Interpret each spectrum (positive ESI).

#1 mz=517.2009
**TALL (above 20% of base peak)** 517.202 [C18H39NaO13P+ precursor], 437.235 [C18H38NaO10+ (loss of HPO3)], 499.191 [C18H37NaO12P+ (loss of H2O)], 438.239
**MEDIUM (5-20%)** 419.225 [C18H36NaO9+ (loss of H3PO4)], 500.195
**SHORT (below 5%)** 420.229, 439.242, 375.198, 411.139, 331.172, 190.144, 86.097
Interpretation: Ion C18H39NaO13P+, likely [M+Na]+ of C18H39O13P; structure open. Likely class: Organic phosphoric acids and derivatives. Observed at 1.8 min.
Structure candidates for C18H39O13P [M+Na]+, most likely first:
  O=P(O)(O)OCCOCCOCCOCCOCCOCCOCCOCCOCCO (in silico) 16%
  none of these 84%

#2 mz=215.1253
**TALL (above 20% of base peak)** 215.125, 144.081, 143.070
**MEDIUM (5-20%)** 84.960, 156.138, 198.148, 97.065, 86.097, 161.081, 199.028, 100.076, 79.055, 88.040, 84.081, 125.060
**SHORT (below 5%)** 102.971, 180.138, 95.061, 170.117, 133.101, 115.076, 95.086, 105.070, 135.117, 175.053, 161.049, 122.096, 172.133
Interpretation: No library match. No confident formula. Low-mass fragments fit 95.061 C5H7N2+, 86.097 C5H12N+, 84.081 C5H10N+. Possible markers: 86.097 (leucine or isoleucine immonium). Observed at 1.7 min.

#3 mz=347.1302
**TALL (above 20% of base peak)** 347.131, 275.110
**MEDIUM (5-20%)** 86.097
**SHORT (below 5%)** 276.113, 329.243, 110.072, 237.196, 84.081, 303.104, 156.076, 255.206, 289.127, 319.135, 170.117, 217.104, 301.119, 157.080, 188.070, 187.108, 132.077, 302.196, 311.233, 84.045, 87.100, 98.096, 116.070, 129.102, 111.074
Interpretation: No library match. No confident formula. Low-mass fragments fit 86.097 C5H12N+, 84.081 C5H10N+. Possible markers: 86.097 (leucine or isoleucine immonium). Observed at 2.0 min.

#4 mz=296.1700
**TALL (above 20% of base peak)** 103.039 [C4H7O3+ (loss of C8H19NO4)], 87.045 [C4H7O2+], 89.060 [C4H9O2+], 133.086, 131.070 [C6H11O3+ (loss of C6H15NO4)], 114.066, 280.167, 279.144 [C12H23O7+ (loss of NH3)], 103.076 [C5H11O2+ (loss of C7H15NO5)]
**MEDIUM (5-20%)** 296.170 [C12H26NO7+ precursor], 177.112 [C8H17O4+ (loss of C4H9NO3)], 147.065 [C6H11O4+ (loss of C6H15NO3)], 175.096 [C8H15O4+ (loss of C4H11NO3)], 269.159 [C11H25O7+ (loss of HCN)], 191.091 [C8H15O5+ (loss of C4H11NO2)], 126.022, 251.149 [C11H23O6+ (loss of CH3NO)], 260.095, 163.096 [C7H15O4+ (loss of C5H11NO3)], 238.110, 220.100, 104.043
**SHORT (below 5%)** 262.155, 266.150, 165.112, 79.055, 278.105, 147.101
Interpretation: [M+NH4]+ of C12H22O7; best candidate, uncertain: 1,4,7,10,13,16-hexaoxacyclooctadecan-2-one, O=C1COCCOCCOCCOCCOCCO1. Observed at 1.9 min.
Structure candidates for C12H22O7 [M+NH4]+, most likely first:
  1,4,7,10,13,16-hexaoxacyclooctadecan-2-one, O=C1COCCOCCOCCOCCOCCO1 63%
  none of these 37%

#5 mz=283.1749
**TALL (above 20% of base peak)** 89.060 [C4H9O2+ (loss of C8H18O5)], 114.066, 133.086, 207.123 [C9H19O5+ (loss of C3H8O2)], 121.086 [C5H13O3+ (loss of C7H14O4)], 131.070 [C6H11O3+ (loss of C6H16O4)], 87.045 [C4H7O2+ (loss of C8H20O5)], 95.061
**MEDIUM (5-20%)** 112.087, 103.076 [C5H11O2+ (loss of C7H16O5)], 177.112 [C8H17O4+ (loss of C4H10O3)], 115.076 [C6H11O2+ (loss of C6H16O5)], 90.064
**SHORT (below 5%)** 96.064, 134.089, 264.170, 79.055, 125.096, 86.097, 208.126, 107.070, 266.149, 84.081, 195.123
Interpretation: [M+H]+ of C12H26O7; best candidate, uncertain: Hexaethylene glycol, OCCOCCOCCOCCOCCOCCO. Likely class: Organooxygen compounds. Observed at 1.9 min.
Structure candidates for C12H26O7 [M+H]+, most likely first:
  Hexaethylene glycol, OCCOCCOCCOCCOCCOCCO 58%
  none of these 42%

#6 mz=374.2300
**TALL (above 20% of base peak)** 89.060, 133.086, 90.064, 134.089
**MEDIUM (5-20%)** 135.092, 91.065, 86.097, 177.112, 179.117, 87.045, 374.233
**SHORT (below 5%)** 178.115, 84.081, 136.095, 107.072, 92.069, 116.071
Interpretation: Best ion formula, uncertain: C15H34NO9+. The selected precursor is its M+2 isotope peak. Observed at 2.0 min.

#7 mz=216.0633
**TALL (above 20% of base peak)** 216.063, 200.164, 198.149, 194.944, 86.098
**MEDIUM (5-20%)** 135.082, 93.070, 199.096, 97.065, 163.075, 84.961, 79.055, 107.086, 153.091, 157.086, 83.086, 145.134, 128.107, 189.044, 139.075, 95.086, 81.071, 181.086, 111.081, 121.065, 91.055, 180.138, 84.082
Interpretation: Composition C10H11NNaO3+; not identified further. Another ion of the same compound would help confirm this. Observed at 1.9 min.

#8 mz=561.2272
**TALL (above 20% of base peak)** 561.229 [C20H43NaO14P+ precursor], 481.261 [C20H42NaO11+ (loss of HPO3)], 482.265, 543.217 [C20H41NaO13P+ (loss of H2O)]
**MEDIUM (5-20%)** 463.251 [C20H40NaO10+ (loss of H3PO4)], 544.220
**SHORT (below 5%)** 437.236 [C18H38NaO10+ (loss of C2H5O4P)], 419.223 [C18H36NaO9+ (loss of C2H7O5P)], 375.198 [C16H32NaO8+ (loss of C4H11O6P)], 435.219, 455.165, 464.255, 483.267
Interpretation: Ion C20H43NaO14P+, likely [M+Na]+ of C20H43O14P; structure open. Observed at 1.9 min.
Structure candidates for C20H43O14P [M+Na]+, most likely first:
  O=P(O)(O)OCCOCCOCCOCCOCCOCCOCCOCCOCCOCCO (in silico) 16%
  none of these 84%

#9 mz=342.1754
**TALL (above 20% of base peak)** 89.060 [C4H9O2+], 133.086, 103.039 [C4H7O3+], 239.149 [C10H23O6+ (loss of C3H5NO3)], 87.045 [C4H7O2+], 86.097, 116.071, 237.010, 325.148 [C13H25O9+ (loss of NH3)]
**MEDIUM (5-20%)** 177.112 [C8H17O4+ (loss of C5H11NO5)], 131.034 [C5H7O4+], 131.070 [C6H11O3+], 297.154 [C12H25O8+ (loss of CH3NO)], 81.070 [C6H9+], 199.180, 327.200, 158.117 [C8H16NO2+ (loss of C5H12O7)], 114.066, 307.138 [C13H23O8+ (loss of H2O + NH3)], 84.081, 219.003, 175.063, 147.067, 219.086, 282.170, 279.144 [C12H23O7+ (loss of CH5NO2)], 191.094, 175.096 [C8H15O4+ (loss of C5H13NO5)]
Interpretation: Composition C13H28NO9+; not identified further. A better scan would help confirm this. Observed at 2.0 min.

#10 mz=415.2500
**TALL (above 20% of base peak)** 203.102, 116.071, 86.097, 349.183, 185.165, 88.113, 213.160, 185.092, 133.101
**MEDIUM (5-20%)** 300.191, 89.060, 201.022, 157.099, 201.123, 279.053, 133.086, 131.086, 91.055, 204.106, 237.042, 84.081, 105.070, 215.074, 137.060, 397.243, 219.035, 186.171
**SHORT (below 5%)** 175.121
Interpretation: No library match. No confident formula. Low-mass fragments fit 131.086 C10H11+, 116.071 C5H10NO2+, 105.070 C8H9+, 91.055 C7H7+, 89.060 C4H9O2+, 88.113 C5H14N+, 86.097 C5H12N+, 84.081 C5H10N+. Possible markers: 86.097 (leucine or isoleucine immonium). Observed at 1.8 min.

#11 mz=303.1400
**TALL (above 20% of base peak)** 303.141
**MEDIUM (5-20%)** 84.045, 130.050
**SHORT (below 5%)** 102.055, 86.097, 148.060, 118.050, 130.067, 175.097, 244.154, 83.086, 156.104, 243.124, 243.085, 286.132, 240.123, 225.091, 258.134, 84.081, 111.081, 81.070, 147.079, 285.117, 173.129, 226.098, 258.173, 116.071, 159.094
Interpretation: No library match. No confident formula. Low-mass fragments fit 102.055 C4H8NO2+, 86.097 C5H12N+, 84.081 C5H10N+, 84.045 C4H6NO+, 83.086 C6H11+, 81.070 C6H9+. Possible markers: 86.097 (leucine or isoleucine immonium), 84.081 (lysine or pipecolate immonium), 84.045 (glutamate or glutamine fragment). Observed at 1.9 min.

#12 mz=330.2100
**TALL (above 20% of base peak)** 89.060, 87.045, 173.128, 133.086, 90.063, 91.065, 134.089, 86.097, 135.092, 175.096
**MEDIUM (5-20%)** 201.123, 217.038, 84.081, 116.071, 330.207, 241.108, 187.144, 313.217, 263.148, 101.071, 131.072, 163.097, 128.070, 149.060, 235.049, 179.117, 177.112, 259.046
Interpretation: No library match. No confident formula. Low-mass fragments fit 116.071 C5H10NO2+, 101.071 C4H9N2O+, 89.060 C4H9O2+, 87.045 C4H7O2+, 86.097 C5H12N+, 84.081 C5H10N+. Possible markers: 89.060 (polyethylene glycol unit), 86.097 (leucine or isoleucine immonium). Observed at 1.7 min.

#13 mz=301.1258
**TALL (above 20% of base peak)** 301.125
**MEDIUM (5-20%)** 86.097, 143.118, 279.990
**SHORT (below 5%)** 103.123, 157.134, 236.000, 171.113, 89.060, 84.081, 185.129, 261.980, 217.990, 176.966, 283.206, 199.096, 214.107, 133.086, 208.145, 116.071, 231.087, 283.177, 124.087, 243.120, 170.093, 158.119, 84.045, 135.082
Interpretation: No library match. No confident formula. Low-mass fragments fit 124.087 C6H10N3+, 116.071 C5H10NO2+, 103.123 C5H15N2+, 89.060 C4H9O2+, 86.097 C5H12N+, 84.081 C5H10N+, 84.045 C4H6NO+. Possible markers: 89.060 (polyethylene glycol unit), 86.097 (leucine or isoleucine immonium), 84.081 (lysine or pipecolate immonium). Observed at 1.8 min.

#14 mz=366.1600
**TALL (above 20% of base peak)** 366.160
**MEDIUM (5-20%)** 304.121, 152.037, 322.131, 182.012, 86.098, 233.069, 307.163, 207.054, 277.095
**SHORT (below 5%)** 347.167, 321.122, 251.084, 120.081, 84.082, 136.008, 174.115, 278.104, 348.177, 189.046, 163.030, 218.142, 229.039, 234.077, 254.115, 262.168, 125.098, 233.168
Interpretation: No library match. No confident formula. Low-mass fragments fit 120.081 C8H10N+. Possible markers: 120.081 (phenylalanine immonium). Observed at 1.8 min.

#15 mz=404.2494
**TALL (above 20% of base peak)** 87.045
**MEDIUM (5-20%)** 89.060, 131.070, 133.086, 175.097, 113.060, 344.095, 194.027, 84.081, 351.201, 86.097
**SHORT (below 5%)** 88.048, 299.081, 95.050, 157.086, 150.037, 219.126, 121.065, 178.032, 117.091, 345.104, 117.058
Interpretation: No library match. No confident formula. Low-mass fragments fit 89.060 C4H9O2+, 87.045 C4H7O2+, 86.097 C5H12N+, 84.081 C5H10N+. Possible markers: 89.060 (polyethylene glycol unit). Observed at 1.8 min.

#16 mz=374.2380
**TALL (above 20% of base peak)** 87.045 [C4H7O2+], 131.070 [C6H11O3+]
**MEDIUM (5-20%)** 89.060 [C4H9O2+], 219.123, 133.086, 150.037, 339.116, 113.060 [C6H9O2+], 175.096 [C8H15O4+ (loss of C7H21NO5)], 164.053, 307.174 [C14H27O7+ (loss of CH9NO2)], 88.048
**SHORT (below 5%)** 103.039 [C4H7O3+], 207.058, 121.065 [C8H9O+], 306.136, 178.032, 181.079, 86.097, 136.087, 117.091, 177.113, 280.079, 84.081, 149.060, 117.058, 132.074, 191.063
Interpretation: Best ion formula, uncertain: C15H36NO9+. Observed at 1.9 min.
Structure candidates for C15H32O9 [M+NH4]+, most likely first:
  COC(O)COCCOCCOCCOCCOCCOCCO 41%
  none of these 59%

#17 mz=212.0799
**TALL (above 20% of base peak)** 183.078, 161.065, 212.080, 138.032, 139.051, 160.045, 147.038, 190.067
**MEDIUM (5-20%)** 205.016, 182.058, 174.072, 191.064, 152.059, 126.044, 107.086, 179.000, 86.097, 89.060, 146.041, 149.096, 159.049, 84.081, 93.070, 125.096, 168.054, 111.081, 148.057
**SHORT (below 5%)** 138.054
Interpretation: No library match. No confident formula. Mass differences fit C2H4O2 to 152.059. Low-mass fragments fit 107.086 C8H11+, 93.070 C7H9+, 89.060 C4H9O2+. Observed at 2.0 min.

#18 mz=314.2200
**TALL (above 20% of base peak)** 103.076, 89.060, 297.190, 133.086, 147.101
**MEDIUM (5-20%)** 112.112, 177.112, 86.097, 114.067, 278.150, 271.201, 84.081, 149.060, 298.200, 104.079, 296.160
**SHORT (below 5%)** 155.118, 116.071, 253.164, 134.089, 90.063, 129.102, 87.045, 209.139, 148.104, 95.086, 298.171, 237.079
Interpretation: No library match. No confident formula. Low-mass fragments fit 112.112 C7H14N+, 89.060 C4H9O2+, 86.097 C5H12N+, 84.081 C5H10N+. Possible markers: 89.060 (polyethylene glycol unit). Observed at 1.9 min.

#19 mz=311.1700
**TALL (above 20% of base peak)** 89.060 [C4H9O2+], 133.086
**MEDIUM (5-20%)** 283.175 [C12H27O7+ (loss of CO)], 177.112 [C8H17O4+ (loss of C5H10O4)]
**SHORT (below 5%)** 90.063, 134.089, 87.044, 107.071, 195.123, 239.149, 84.081, 103.039
Interpretation: [M+H]+ of C13H26O8; best candidate, uncertain: O=COCCOCCOCCOCCOCCOCCO. Observed at 1.9 min.
Structure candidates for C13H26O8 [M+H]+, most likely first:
  O=COCCOCCOCCOCCOCCOCCO 70%
  none of these 30%

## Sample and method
Species: Homo sapiens
MS platform: Q Exactive
Preparation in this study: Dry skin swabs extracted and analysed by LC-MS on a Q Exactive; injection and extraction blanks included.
Time: 12 days since placement
Material: skin swab, left hip (dry swab)
Clinical group: post rupture
Data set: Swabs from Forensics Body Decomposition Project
Tags: Corpse, Swab, Decomposition
Repository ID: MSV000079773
